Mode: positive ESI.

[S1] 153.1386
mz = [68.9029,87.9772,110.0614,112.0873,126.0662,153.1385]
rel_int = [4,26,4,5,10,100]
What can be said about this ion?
The ion is C9H17N2+. This ion alone may not settle the call. RT 10.2 min.

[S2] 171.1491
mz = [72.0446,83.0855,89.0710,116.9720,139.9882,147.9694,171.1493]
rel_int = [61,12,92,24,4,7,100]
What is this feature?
Fragments: 89.0710 C3H9N2O+, 83.0855 C6H11+, 72.0446 C3H6NO+. [M+H]+ of C9H18N2O; best candidate, uncertain: 3-Cyclohexyl-1,1-dimethylurea, CN(C)C(=O)NC1CCCCC1. RT 9.7 min.
Structure candidates for C9H18N2O [M+H]+, most likely first: 3-Cyclohexyl-1,1-dimethylurea, CN(C)C(=O)NC1CCCCC1 0.58 | not listed 0.42

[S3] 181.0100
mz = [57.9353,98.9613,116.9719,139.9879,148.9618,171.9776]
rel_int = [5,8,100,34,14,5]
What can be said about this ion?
Likely inorganic or metal-containing ion. RT 10.1 min.

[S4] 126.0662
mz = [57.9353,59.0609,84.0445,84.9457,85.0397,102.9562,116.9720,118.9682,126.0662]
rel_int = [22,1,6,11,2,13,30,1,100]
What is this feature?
Fragments: 85.0397 C3H5N2O+, 84.0445 C4H6NO+. Tentative composition C5H8N3O+. RT 9.8 min.

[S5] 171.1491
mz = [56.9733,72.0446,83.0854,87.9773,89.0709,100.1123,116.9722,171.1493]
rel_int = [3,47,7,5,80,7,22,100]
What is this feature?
Assigned ions: 89.0709 C3H9N2O+, 72.0446 C3H6NO+. [M+H]+ of C9H18N2O; best candidate, uncertain: 3-Cyclohexyl-1,1-dimethylurea, CN(C)C(=O)NC1CCCCC1. RT 10.2 min.
Structure candidates for C9H18N2O [M+H]+, most likely first: 3-Cyclohexyl-1,1-dimethylurea, CN(C)C(=O)NC1CCCCC1 0.57 | not listed 0.43

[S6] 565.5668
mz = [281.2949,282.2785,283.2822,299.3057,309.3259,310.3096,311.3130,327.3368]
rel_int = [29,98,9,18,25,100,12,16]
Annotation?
Assigned ions: 310.3096 C20H40NO+, 282.2785 C18H36NO+, 281.2949 C18H37N2+. [M+H]+ of C36H72N2O2; probably N-[2-(hexadecanoylamino)ethyl]octadecanamide, CCCCCCCCCCCCCCCCCC(=O)NCCNC(=O)CCCCCCCCCCCCCCC or a near isomer. Class: Fatty Acyls. RT 9.8 min.
Structure candidates for C36H72N2O2 [M+H]+, most likely first: N-[2-(hexadecanoylamino)ethyl]octadecanamide, CCCCCCCCCCCCCCCCCC(=O)NCCNC(=O)CCCCCCCCCCCCCCC 0.73 | not listed 0.27

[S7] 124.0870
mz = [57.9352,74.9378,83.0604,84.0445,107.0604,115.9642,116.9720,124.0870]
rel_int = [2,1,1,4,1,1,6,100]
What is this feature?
Main product ions: 107.0604 C6H7N2+, 83.0604 C4H7N2+. Ion C6H10N3+, likely [M+H]+ of C6H9N3; structure open. RT 9.9 min.

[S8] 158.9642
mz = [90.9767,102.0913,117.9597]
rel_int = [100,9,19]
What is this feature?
Likely inorganic or metal-containing ion. RT 10.3 min.

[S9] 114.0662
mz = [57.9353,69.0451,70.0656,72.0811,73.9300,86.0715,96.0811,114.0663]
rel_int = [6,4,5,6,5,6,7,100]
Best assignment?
Assigned ions: 86.0715 C3H8N3+, 69.0451 C3H5N2+. Ion C4H8N3O+, likely [M+H]+ of C4H7N3O; structure open. RT 10.3 min.

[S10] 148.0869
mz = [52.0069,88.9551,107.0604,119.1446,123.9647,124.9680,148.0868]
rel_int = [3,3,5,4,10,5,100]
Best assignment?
Tentative composition C8H10N3+. This scan alone may not settle the call. RT 10.2 min.

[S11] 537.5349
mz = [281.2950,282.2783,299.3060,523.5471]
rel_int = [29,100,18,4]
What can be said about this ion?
Fragments: 299.3060 C18H39N2O+, 282.2783 C18H36NO+, 281.2950 C18H37N2+. [M+H]+ of C34H68N2O2; probably N-[2-(hexadecanoylamino)ethyl]hexadecanamide, CCCCCCCCCCCCCCCC(=O)NCCNC(=O)CCCCCCCCCCCCCCC or a near isomer. Class: Fatty Acyls. RT 9.8 min.
Structure candidates for C34H68N2O2 [M+H]+, most likely first: N-[2-(hexadecanoylamino)ethyl]hexadecanamide, CCCCCCCCCCCCCCCC(=O)NCCNC(=O)CCCCCCCCCCCCCCC 0.72 | 2-hexyl-N-[2-(2-hexyldecanoylamino)ethyl]decanamide, CCCCCCCCC(CCCCCC)C(=O)NCCNC(=O)C(CCCCCC)CCCCCCCC 0.04 | not listed 0.24

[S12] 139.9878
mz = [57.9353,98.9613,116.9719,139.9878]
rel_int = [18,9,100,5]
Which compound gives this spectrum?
Likely inorganic or metal-containing ion. RT 9.9 min.

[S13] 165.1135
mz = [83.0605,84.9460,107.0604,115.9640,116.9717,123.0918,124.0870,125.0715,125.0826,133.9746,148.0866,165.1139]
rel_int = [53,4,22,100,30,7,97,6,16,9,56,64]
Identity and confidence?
Assigned ions: 148.0866 C8H10N3+, 124.0870 C6H10N3+, 83.0605 C4H7N2+. Tentative composition C8H13N4+. RT 10.1 min.

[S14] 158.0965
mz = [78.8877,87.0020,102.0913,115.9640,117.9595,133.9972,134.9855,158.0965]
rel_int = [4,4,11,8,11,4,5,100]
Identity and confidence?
Likely inorganic or metal-containing ion. RT 9.9 min.

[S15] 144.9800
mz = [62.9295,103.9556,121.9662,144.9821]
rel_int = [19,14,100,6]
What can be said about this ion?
Likely inorganic or metal-containing ion. This scan alone may not settle the call. RT 9.8 min.

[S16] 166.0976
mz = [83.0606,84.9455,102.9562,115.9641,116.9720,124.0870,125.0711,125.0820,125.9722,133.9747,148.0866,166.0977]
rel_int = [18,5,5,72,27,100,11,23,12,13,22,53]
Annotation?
Ion C8H12N3O+, likely [M+H]+ of C8H11N3O; structure open. This scan alone may not settle the call. RT 10.1 min.
Structure candidates for C8H11N3O [M+H]+, most likely first: N-(4,6-dimethylpyrimidin-2-yl)acetamide, CC(=O)Nc1nc(C)cc(C)n1 0.06 | N-(2,6-dimethylpyrimidin-4-yl)acetamide, CC(=O)Nc1cc(C)nc(C)n1 (in silico) 0.03 | 1-(4,6-dimethyl-1,3,5-triazin-2-yl)propan-2-one, CC(=O)Cc1nc(C)nc(C)n1 0.03 | not listed 0.88

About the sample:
Sample origin: Mus musculus
Mass spectrometer: Q Exactive
Preparation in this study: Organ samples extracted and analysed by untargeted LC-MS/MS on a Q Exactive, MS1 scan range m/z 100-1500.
Sex: female
Material: heart
Data set: ABX 3D Mouse Plates 22-28
